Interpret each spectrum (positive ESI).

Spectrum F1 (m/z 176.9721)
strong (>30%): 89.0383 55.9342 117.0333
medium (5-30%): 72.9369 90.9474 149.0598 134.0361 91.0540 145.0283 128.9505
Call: Reads as inorganic or metal-containing ion. Elutes at 3.8 min.

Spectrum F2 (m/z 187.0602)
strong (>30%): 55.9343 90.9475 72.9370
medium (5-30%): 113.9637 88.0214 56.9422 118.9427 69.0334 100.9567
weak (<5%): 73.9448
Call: Ion formula probably C8H11O5+. This ion alone may not settle the call. Some main peaks are unassigned, so the spectrum may be mixed. Elutes at 3.5 min.

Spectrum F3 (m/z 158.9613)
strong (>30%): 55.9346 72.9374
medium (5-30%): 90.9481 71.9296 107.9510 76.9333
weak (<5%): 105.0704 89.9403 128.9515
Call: Reads as inorganic or metal-containing ion. Elutes at 3.7 min.

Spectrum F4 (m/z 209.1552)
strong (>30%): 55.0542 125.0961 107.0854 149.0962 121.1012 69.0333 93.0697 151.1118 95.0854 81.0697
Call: Small ions: 151.1118 C10H15O+, 149.0962 C10H13O+, 125.0961 C8H13O+, 121.1012 C9H13+, 107.0854 C8H11+, 95.0854 C7H11+, 93.0697 C7H9+, 81.0697 C6H9+, 69.0333 C4H5O+, 55.0542 C4H7+. No formula scored well. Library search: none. Elutes at 3.9 min.

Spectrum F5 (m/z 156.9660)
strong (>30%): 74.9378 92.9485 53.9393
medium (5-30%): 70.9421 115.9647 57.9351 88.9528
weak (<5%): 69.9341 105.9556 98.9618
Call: Reads as inorganic or metal-containing ion. Elutes at 3.6 min.

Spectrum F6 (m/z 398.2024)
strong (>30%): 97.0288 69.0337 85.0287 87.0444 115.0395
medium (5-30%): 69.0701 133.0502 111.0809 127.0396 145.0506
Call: [M+NH4]+ of C16H28O10; a weak lead is 3-Methyl-3-butenyl apiosyl-(1->6)-glucoside, C=C(C)CCOC1OC(COC2OCC(O)(CO)C2O)C(O)C(O)C1O or something close to it. Elutes at 3.5 min.
Candidates for C16H28O10 [M+NH4]+, with the chance of each: 3-Methyl-3-butenyl apiosyl-(1->6)-glucoside, C=C(C)CCOC1OC(COC2OCC(O)(CO)C2O)C(O)C(O)C1O: 0.10; none of these: 0.90
Fragment ions: 69.0337 = C4H5O+; 69.0701 = C5H9+; 85.0287 = C4H5O2+; 87.0444 = C4H7O2+; 97.0288 = C5H5O2+; 111.0809 = C7H11O+; 115.0395 = C5H7O3+; 127.0396 = C6H7O3+; 133.0502 = C5H9O4+

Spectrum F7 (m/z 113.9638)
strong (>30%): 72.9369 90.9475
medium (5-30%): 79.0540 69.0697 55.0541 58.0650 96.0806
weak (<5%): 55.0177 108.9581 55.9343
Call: Probably not a sample metabolite as such: iron adduct ion, FeC2H4NO+. Elutes at 3.9 min.

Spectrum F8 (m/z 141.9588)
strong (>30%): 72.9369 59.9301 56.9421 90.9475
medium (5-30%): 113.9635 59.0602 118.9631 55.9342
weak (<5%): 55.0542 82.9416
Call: Reads as inorganic or metal-containing ion. Elutes at 3.5 min.

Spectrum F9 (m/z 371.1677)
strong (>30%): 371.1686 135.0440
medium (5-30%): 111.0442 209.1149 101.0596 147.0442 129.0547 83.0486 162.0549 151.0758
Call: Ion formula probably C16H28NaO8+. Elutes at 4.0 min.
Fragment ions: 83.0486 = C5H7O+; 101.0596 = C5H9O2+; 111.0442 = C6H7O2+; 129.0547 = C6H9O3+; 135.0440 = C8H7O2+; 147.0442 = C9H7O2+; 151.0758 = C9H11O2+; 209.1149 = C10H18NaO3+; 371.1686 = precursor

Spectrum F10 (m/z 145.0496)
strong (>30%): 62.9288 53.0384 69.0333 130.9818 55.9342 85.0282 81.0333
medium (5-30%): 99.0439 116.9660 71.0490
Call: The ion is C6H9O4+. May be an in-source fragment. Elutes at 3.5 min.
Fragment ions: 53.0384 = C4H5+; 69.0333 = C4H5O+; 71.0490 = C4H7O+; 81.0333 = C5H5O+; 85.0282 = C4H5O2+; 99.0439 = C5H7O2+

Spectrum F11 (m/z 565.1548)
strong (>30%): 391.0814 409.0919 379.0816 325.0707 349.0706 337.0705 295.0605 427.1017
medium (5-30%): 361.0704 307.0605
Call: The ion is C26H29O14+. Some main peaks are unassigned, so the spectrum may be mixed. Elutes at 4.1 min.

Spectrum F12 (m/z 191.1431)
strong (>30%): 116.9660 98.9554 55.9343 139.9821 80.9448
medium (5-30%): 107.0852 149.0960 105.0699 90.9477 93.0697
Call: The ion is C13H19O+. This ion alone may not settle the call. Some main peaks are unassigned, so the spectrum may be mixed. Elutes at 3.9 min.

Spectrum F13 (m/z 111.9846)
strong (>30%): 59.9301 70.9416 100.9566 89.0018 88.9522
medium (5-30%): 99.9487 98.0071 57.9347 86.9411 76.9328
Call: Reads as inorganic or metal-containing ion. Elutes at 3.6 min.

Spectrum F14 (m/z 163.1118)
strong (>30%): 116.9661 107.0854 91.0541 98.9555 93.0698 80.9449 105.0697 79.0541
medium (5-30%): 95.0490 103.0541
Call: The ion is C11H15O+. Elutes at 4.0 min.
Fragment ions: 79.0541 = C6H7+; 91.0541 = C7H7+; 93.0698 = C7H9+; 95.0490 = C6H7O+; 103.0541 = C8H7+; 105.0697 = C8H9+; 107.0854 = C8H11+

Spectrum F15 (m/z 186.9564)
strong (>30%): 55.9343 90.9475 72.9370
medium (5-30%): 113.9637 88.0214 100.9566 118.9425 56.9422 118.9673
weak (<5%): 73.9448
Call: Reads as inorganic or metal-containing ion. Elutes at 4.0 min.

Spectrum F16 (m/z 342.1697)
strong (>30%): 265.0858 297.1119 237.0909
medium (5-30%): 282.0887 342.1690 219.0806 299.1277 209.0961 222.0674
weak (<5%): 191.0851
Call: The ion is C20H24NO4+. Class: Aporphines. Elutes at 3.9 min.
Candidates for C20H23NO4 [M+H]+, with the chance of each: Magnoflorine, COc1cc2c3c(c1[O-])-c1c(ccc(OC)c1O)CC3[N+](C)(C)CC2: 0.30; none of these: 0.70
Fragment ions: 191.0851 = C15H11+; 209.0961 = C15H13O+; 237.0909 = C16H13O2+; 265.0858 = C17H13O3+; 282.0887 = C17H14O4+•; 297.1119 = C18H17O4+; 299.1277 = C18H19O4+; 342.1690 = precursor

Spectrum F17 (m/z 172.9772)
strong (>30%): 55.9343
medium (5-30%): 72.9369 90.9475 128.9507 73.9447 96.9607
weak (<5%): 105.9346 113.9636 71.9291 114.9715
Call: Reads as inorganic or metal-containing ion. Elutes at 3.5 min.

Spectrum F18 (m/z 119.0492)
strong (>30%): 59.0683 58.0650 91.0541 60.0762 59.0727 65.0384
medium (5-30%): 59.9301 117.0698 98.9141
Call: The ion is C8H7O+. Some main peaks are unassigned, so the spectrum may be mixed. Elutes at 3.7 min.

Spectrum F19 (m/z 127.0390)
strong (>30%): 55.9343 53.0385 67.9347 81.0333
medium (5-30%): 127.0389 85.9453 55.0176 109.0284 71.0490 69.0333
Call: The ion is C6H7O3+. May be an in-source fragment. Some main peaks are unassigned, so the spectrum may be mixed. Elutes at 3.5 min.

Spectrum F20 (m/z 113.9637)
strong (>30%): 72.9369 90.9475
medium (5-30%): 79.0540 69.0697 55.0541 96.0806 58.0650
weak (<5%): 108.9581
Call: Probably not a sample metabolite as such: iron adduct ion, FeC2H4NO+. Elutes at 3.4 min.

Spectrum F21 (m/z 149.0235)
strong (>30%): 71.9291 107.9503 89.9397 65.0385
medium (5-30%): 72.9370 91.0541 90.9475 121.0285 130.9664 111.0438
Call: Reads as inorganic or metal-containing ion. Elutes at 3.6 min.

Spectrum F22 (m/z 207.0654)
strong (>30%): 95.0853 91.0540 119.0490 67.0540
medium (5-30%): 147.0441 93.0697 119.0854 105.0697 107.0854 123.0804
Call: The ion is C11H11O4+. Elutes at 3.9 min.
Fragment ions: 67.0540 = C5H7+; 91.0540 = C7H7+; 93.0697 = C7H9+; 105.0697 = C8H9+; 107.0854 = C8H11+; 119.0490 = C8H7O+; 119.0854 = C9H11+; 123.0804 = C8H11O+; 147.0441 = C9H7O2+

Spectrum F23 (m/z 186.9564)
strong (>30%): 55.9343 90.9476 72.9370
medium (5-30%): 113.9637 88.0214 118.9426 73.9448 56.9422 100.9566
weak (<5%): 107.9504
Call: Reads as inorganic or metal-containing ion. Elutes at 3.7 min.

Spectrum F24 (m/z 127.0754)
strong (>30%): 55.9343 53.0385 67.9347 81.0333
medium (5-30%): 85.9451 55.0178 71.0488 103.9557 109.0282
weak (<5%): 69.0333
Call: C7H11O2+; most likely C7H10O2 as [M+H]+. No structure assigned. Some main peaks are unassigned, so the spectrum may be mixed. Elutes at 3.4 min.

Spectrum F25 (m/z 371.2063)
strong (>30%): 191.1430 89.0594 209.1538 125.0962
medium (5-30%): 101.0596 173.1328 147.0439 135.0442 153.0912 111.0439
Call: C19H31O7+; most likely C19H30O7 as [M+H]+. No structure assigned. Elutes at 3.8 min.
Fragment ions: 89.0594 = C4H9O2+; 101.0596 = C5H9O2+; 111.0439 = C6H7O2+; 125.0962 = C8H13O+; 135.0442 = C8H7O2+; 147.0439 = C9H7O2+; 153.0912 = C9H13O2+; 173.1328 = C13H17+; 191.1430 = C13H19O+; 209.1538 = C13H21O2+

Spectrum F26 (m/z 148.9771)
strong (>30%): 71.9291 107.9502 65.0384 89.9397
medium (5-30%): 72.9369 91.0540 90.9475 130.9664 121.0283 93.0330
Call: Reads as inorganic or metal-containing ion. Elutes at 3.6 min.

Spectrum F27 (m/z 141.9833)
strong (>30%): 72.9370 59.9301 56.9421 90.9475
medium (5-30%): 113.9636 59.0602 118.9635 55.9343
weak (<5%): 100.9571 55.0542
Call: Reads as inorganic or metal-containing ion. Elutes at 3.6 min.

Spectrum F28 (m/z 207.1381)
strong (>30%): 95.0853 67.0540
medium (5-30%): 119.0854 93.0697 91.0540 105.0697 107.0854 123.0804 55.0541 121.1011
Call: The ion is C13H19O2+. This scan alone may not settle the call. Elutes at 4.0 min.
Fragment ions: 55.0541 = C4H7+; 67.0540 = C5H7+; 91.0540 = C7H7+; 93.0697 = C7H9+; 95.0853 = C7H11+; 105.0697 = C8H9+; 107.0854 = C8H11+; 119.0854 = C9H11+; 121.1011 = C9H13+; 123.0804 = C8H11O+

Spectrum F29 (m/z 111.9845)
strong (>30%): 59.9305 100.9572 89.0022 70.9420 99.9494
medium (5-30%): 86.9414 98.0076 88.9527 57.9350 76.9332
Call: Reads as inorganic or metal-containing ion. Elutes at 4.0 min.

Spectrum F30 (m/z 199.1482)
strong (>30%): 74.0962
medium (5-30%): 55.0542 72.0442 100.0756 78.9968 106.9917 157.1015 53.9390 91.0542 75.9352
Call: Ion formula probably C15H19+. The call may need more than this one scan. Some main peaks are unassigned, so the spectrum may be mixed. Elutes at 3.9 min.

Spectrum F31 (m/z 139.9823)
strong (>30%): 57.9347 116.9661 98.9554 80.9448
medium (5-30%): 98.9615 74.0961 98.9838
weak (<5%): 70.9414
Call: Reads as inorganic or metal-containing ion. Elutes at 4.0 min.

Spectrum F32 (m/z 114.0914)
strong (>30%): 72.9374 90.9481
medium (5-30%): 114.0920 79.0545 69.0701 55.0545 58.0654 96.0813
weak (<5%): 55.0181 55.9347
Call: The ion is C6H12NO+. Some main peaks are unassigned, so the spectrum may be mixed. Elutes at 3.5 min.

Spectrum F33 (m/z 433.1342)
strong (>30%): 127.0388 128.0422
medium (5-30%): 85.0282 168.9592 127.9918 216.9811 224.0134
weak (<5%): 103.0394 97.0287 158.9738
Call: [M+H]+ of C18H24O12; a weak lead is Licoagroside B, Cc1occc(=O)c1OC1OC(COC(=O)CC(C)(O)CC(=O)O)C(O)C(O)C1O or something close to it. This ion alone may not settle the call. Elutes at 3.5 min.
Fragment ions: 85.0282 = C4H5O2+; 97.0287 = C5H5O2+; 103.0394 = C4H7O3+; 127.0388 = C6H7O3+

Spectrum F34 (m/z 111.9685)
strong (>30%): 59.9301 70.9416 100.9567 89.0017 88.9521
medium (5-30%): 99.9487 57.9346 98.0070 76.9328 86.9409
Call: Reads as inorganic or metal-containing ion. Elutes at 3.5 min.

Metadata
Source: Piper
MS platform: Orbitrap ID-X
Study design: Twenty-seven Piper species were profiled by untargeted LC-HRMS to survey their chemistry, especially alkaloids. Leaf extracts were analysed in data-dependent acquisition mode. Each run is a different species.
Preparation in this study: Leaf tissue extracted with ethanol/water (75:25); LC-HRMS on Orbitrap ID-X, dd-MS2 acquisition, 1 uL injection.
Sample metadata: extract: ethanol/water 75:25; method: LC-HRMS Orbitrap ID-X, dd-MS2, 1 uL injection; material: leaf
Project: Piper Plants LC-HRMS Screening
Keywords: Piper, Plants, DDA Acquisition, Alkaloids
